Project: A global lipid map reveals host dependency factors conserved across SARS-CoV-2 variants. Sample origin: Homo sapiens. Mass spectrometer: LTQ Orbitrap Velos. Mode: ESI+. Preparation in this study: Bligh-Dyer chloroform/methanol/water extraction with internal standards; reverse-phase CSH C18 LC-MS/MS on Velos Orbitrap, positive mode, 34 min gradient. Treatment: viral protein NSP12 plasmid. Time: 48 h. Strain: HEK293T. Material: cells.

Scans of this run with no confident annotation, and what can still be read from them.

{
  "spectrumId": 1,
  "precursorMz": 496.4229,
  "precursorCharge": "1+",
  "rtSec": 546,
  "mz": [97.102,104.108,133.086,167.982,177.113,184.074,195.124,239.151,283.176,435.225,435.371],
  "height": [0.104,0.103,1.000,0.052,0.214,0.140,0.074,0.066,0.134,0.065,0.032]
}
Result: Tentatively 3,6,9,12,15,18-Hexaoxadotriacontan-1-ol, CCCCCCCCCCCCCCOCCOCCOCCOCCOCCOCCO or a related isomer (C26H54O7, [M+NH4]+). Confidence 0.50.
Peak assignments: 283.176 C12H27O7+ | 239.151 C10H23O6+ | 195.124 C8H19O5+ | 97.102 C7H13+
Candidates for C26H54O7 [M+NH4]+, with the chance of each: 3,6,9,12,15,18-Hexaoxadotriacontan-1-ol, CCCCCCCCCCCCCCOCCOCCOCCOCCOCCOCCO, p=0.41 | CCCCCCCCCCCCC(C)OCCOCCOCCOCCOCCOCCO (in silico), p=0.07 | not listed, p=0.52

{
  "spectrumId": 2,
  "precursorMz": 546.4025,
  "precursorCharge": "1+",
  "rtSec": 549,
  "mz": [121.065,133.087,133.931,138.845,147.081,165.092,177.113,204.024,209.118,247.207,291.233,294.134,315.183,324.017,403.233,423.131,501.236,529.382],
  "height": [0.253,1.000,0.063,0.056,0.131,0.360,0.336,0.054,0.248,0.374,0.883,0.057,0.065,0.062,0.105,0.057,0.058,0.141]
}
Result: Tentatively CCCCCCCCCc1ccc(OCCOCCOCCOCCOCCOCCOCCO)cc1 or a related isomer (C29H52O8, [M+NH4]+). Confidence 0.51.
Peak assignments: 291.233 C19H31O2+ | 247.207 C17H27O+ | 209.118 C12H17O3+ | 165.092 C10H13O2+ | 147.081 C10H11O+ | 121.065 C8H9O+
Candidates for C29H52O8 [M+NH4]+, with the chance of each: CCCCCCCCCc1ccc(OCCOCCOCCOCCOCCOCCOCCO)cc1, p=0.21 | CCCCCCC(C)(C)c1ccc(OCCOCCOCCOCCOCCOCCOCCO)cc1, p=0.17 | not listed, p=0.62

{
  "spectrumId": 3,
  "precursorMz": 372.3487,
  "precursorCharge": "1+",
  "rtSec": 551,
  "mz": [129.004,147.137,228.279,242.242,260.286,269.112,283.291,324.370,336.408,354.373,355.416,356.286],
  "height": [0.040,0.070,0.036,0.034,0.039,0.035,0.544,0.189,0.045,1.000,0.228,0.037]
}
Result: Best ion formula, uncertain: C22H46NO3+. Some main peaks are unassigned, so the spectrum may be mixed.

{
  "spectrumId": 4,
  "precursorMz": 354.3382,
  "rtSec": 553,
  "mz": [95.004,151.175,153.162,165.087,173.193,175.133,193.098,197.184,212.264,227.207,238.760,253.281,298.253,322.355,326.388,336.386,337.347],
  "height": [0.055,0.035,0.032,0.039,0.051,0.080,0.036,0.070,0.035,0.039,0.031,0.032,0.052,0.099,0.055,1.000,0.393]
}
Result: Best ion formula, uncertain: C22H44NO2+. Some main peaks are unassigned, so the spectrum may be mixed.

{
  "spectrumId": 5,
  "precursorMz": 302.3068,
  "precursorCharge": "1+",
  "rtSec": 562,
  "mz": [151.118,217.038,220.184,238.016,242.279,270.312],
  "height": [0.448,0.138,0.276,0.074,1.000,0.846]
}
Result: The ion is C18H40NO2+. Some main peaks are unassigned, so the spectrum may be mixed.

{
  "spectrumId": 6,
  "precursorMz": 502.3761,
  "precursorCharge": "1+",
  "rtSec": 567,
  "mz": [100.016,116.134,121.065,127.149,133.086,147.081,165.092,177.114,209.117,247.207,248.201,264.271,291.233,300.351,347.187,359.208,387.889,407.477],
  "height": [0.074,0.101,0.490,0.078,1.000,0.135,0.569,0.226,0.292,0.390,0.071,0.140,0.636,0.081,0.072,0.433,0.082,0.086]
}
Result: Tentatively CCCCCCCCCc1ccc(OCCOCCOCCOCCOCCOCCO)cc1 or a related isomer (C27H48O7, [M+NH4]+). Likely class: Benzene and substituted derivatives. Confidence 0.51.
Peak assignments: 359.208 C18H31O7+ loss of C9H21N | 248.201 C16H26NO+ | 247.207 C17H27O+ | 209.117 C12H17O3+ | 165.092 C10H13O2+ | 147.081 C10H11O+ | 127.149 C9H19+ | 121.065 C8H9O+
Candidates for C27H48O7 [M+NH4]+, with the chance of each: CCCCCCCCCc1ccc(OCCOCCOCCOCCOCCOCCO)cc1, p=0.37 | CCCCCCC(C)(C)c1ccc(OCCOCCOCCOCCOCCOCCO)cc1, p=0.29 | CCC(C)CCC(CC)c1ccc(OCCOCCOCCOCCOCCOCCO)cc1, p=0.04 | not listed, p=0.30

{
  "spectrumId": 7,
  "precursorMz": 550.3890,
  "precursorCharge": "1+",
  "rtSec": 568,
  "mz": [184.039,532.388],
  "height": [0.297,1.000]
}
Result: Best ion formula, uncertain: C28H57NO7P+. This scan alone may not settle the call. Some main peaks are unassigned, so the spectrum may be mixed.

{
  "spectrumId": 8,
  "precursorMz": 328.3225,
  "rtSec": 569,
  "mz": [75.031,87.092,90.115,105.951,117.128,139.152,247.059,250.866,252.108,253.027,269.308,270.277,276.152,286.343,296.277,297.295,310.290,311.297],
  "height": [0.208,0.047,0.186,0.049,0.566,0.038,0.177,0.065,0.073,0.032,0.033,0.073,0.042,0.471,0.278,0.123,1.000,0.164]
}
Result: Best ion formula, uncertain: C20H42NO2+. Some main peaks are unassigned, so the spectrum may be mixed.

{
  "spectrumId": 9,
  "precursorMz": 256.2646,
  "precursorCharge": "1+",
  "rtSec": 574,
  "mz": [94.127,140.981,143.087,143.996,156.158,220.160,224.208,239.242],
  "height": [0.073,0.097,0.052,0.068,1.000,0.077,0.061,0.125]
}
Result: Best ion formula, uncertain: C16H34NO+. Some main peaks are unassigned, so the spectrum may be mixed.

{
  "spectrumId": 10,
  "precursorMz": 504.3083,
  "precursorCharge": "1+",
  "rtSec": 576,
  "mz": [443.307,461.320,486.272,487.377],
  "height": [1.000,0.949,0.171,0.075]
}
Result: Best ion formula, uncertain: C23H48NNaO7P+. This scan alone may not settle the call. Some main peaks are unassigned, so the spectrum may be mixed.

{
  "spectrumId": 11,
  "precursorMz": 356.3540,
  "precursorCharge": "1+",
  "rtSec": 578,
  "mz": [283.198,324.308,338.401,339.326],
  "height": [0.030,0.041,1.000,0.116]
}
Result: The ion is C22H46NO2+. This scan alone may not settle the call. Some main peaks are unassigned, so the spectrum may be mixed.

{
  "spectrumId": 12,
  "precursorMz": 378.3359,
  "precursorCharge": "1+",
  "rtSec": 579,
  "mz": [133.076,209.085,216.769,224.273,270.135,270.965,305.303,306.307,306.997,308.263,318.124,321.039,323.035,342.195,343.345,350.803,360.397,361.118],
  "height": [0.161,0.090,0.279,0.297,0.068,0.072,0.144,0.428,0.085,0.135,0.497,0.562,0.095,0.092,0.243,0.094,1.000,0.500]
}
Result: The ion is C22H45NNaO2+. Another ion of the same compound would help confirm this. Some main peaks are unassigned, so the spectrum may be mixed.

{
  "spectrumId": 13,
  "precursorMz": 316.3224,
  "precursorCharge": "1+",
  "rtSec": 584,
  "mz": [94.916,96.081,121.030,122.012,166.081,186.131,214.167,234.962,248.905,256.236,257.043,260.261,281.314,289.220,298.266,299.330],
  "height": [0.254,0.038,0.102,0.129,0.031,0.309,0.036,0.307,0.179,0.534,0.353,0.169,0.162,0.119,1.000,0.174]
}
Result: Best ion formula, uncertain: C19H42NO2+. Some main peaks are unassigned, so the spectrum may be mixed.

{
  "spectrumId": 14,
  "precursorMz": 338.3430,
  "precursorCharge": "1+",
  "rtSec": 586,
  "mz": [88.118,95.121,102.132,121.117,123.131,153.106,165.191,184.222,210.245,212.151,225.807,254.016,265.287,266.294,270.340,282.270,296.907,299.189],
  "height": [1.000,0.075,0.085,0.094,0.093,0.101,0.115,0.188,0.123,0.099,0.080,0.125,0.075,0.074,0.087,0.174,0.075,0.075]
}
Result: Best ion formula, uncertain: C22H44NO+. This scan alone may not settle the call. Some main peaks are unassigned, so the spectrum may be mixed.

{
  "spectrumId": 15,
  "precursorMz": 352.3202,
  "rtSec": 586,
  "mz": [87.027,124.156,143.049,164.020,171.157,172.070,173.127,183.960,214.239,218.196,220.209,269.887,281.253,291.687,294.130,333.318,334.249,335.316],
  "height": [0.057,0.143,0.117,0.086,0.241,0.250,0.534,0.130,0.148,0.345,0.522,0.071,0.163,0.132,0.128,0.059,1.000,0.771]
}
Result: Best ion formula, uncertain: C20H43NNaO2+. Another ion of the same compound would help confirm this. Some main peaks are unassigned, so the spectrum may be mixed.

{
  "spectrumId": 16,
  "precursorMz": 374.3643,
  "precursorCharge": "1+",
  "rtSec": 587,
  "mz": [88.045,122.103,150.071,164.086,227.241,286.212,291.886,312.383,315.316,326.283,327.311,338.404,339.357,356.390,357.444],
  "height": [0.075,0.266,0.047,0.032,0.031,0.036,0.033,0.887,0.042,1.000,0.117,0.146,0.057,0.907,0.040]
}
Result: Best ion formula, uncertain: C22H48NO3+. This scan alone may not settle the call. Some main peaks are unassigned, so the spectrum may be mixed.

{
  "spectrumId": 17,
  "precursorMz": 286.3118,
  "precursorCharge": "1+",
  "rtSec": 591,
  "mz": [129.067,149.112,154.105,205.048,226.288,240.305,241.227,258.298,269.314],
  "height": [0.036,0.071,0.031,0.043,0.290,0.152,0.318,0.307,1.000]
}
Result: Best ion formula, uncertain: C18H40NO+. This scan alone may not settle the call. Some main peaks are unassigned, so the spectrum may be mixed.

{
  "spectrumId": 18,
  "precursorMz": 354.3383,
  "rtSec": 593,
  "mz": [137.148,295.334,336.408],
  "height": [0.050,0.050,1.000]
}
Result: Best ion formula, uncertain: C22H44NO2+. Some main peaks are unassigned, so the spectrum may be mixed.

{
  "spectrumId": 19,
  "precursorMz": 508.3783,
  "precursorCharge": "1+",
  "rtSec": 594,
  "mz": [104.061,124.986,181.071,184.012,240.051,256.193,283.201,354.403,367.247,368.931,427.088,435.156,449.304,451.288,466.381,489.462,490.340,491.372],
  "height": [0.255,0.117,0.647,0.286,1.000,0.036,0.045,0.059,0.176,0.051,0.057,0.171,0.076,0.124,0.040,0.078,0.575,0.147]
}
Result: Best ion formula, uncertain: C26H55NO6P+.

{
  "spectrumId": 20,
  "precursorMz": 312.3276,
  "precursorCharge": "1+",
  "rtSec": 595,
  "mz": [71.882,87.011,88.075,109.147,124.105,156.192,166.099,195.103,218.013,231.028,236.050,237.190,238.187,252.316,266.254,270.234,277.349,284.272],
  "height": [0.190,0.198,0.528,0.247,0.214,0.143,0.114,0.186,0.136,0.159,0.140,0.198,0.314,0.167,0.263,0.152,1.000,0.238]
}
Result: Best ion formula, uncertain: C20H42NO+. This scan alone may not settle the call. Some main peaks are unassigned, so the spectrum may be mixed.

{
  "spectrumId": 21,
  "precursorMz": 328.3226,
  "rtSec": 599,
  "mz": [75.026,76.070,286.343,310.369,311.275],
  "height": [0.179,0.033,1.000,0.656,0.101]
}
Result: Best ion formula, uncertain: C20H42NO2+. Some main peaks are unassigned, so the spectrum may be mixed.

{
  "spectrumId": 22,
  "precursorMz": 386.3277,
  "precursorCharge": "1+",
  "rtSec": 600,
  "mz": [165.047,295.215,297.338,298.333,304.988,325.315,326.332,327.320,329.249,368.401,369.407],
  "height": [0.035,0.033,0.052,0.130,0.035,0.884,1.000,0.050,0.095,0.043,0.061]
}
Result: The ion is C22H44NO4+. This scan alone may not settle the call. Some main peaks are unassigned, so the spectrum may be mixed.

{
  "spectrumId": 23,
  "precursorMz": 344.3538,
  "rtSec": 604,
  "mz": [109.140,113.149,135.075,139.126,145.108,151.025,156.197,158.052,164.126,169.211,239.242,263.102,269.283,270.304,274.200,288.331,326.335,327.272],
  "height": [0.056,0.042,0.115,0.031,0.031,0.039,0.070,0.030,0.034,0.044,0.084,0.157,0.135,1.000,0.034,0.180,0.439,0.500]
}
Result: Best ion formula, uncertain: C21H46NO2+. Some main peaks are unassigned, so the spectrum may be mixed.

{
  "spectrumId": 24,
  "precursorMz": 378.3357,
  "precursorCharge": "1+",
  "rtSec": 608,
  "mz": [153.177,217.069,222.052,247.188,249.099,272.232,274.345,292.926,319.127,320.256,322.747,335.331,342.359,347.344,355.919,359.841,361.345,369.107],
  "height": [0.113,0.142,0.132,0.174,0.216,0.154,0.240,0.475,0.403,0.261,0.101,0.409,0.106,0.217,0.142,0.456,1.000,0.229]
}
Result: Best ion formula, uncertain: C22H45NNaO2+. Another ion of the same compound would help confirm this. Some main peaks are unassigned, so the spectrum may be mixed.

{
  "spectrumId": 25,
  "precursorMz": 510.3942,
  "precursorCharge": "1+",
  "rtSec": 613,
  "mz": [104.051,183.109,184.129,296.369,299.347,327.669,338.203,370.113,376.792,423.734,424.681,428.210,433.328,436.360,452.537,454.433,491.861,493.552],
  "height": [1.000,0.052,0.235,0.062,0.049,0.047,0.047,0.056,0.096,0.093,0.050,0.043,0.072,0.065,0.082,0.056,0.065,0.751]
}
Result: Best ion formula, uncertain: C26H57NO6P+. Some main peaks are unassigned, so the spectrum may be mixed.
